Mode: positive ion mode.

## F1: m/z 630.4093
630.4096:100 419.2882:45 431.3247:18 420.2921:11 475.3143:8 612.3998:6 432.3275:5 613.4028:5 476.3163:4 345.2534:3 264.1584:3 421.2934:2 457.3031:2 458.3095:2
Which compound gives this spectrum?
[M+Na]+ of C33H57N3O7; a weak lead is Malyngamide X, CCCCCCCC(CC=CCCC(=O)N(C)C(C)C(=O)NC(C)C(O)C(C)C(=O)N1C(=O)C=C(OC)C1C(C)C)OC or something close to it. Class: Carboxylic acids and derivatives. Confidence 0.66. Elutes at 353 s.
Possible structures for C33H57N3O7 [M+Na]+ (probability): Malyngamide X, CCCCCCCC(CC=CCCC(=O)N(C)C(C)C(=O)NC(C)C(O)C(C)C(=O)N1C(=O)C=C(OC)C1C(C)C)OC 0.66 | something else 0.34
Fragment ions: m/z 612.3998 C33H55N3NaO6+ (H2O lost) | m/z 613.4028 C33H56N3NaO6+• | m/z 630.4096 C33H57N3NaO7+ precursor

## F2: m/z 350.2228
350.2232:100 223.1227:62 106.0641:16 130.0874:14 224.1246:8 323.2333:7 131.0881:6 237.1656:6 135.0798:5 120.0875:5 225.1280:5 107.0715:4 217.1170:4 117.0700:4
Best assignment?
Best ion formula, uncertain: C22H28N3O+. Confidence 0.61. Elutes at 196 s.
Fragment ions: m/z 106.0641 C7H8N+ | m/z 117.0700 C9H9+ | m/z 135.0798 C9H11O+ | m/z 223.1227 C15H15N2+ (C7H13NO lost) | m/z 350.2232 C22H28N3O+ precursor

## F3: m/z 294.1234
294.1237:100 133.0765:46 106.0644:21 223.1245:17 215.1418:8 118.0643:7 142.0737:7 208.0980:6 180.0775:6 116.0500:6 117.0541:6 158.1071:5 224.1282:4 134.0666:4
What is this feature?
C17H16N3O2+; most likely C17H15N3O2 as [M+H]+. No structure assigned. Confidence 0.79. Elutes at 206 s.
Fragment ions: m/z 106.0644 C7H8N+ (C10H8N2O2 lost) | m/z 116.0500 C8H6N+ (C9H10N2O2 lost) | m/z 118.0643 C8H8N+ (C9H8N2O2 lost) | m/z 133.0765 C8H9N2+ (C9H7NO2 lost) | m/z 180.0775 C8H10N3O2+ (C9H6 lost) | m/z 208.0980 C14H12N2+• | m/z 294.1237 C17H16N3O2+ precursor

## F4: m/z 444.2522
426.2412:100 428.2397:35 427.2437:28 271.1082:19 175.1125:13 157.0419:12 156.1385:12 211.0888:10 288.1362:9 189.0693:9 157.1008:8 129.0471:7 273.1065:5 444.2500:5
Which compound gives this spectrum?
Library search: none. No formula scored well. Mass differences fit H2O to 426.2412. Fragments with one fitting formula: 157.1008 C12H13+, 156.1385 C9H18NO+. Elutes at 289 s.

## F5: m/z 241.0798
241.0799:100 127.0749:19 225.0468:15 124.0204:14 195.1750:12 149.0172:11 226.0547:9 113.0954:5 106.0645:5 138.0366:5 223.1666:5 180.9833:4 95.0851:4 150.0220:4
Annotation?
Best ion formula, uncertain: C14H13N2S+. Elutes at 222 s.

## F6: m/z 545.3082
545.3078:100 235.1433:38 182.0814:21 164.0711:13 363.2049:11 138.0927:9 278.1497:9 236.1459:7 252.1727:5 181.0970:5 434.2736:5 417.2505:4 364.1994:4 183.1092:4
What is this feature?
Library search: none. No formula scored well. Elutes at 317 s.

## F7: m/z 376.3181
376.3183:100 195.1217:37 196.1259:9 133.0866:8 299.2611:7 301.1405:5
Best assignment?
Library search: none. Ranked ion formulas (unconfirmed): C19H42N3O4+, score 0.16. Fragments with one fitting formula: 133.0866 C6H13O3+. Often a marker: 133.0866 (polyethylene glycol unit); isomers are possible. Elutes at 431 s.

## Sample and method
Organism or sample type: Cyanobacteria
MS platform: maXis
Dataset: Cyanobacteria Plate 32 33 34
Tags: cyanobacterial extracts
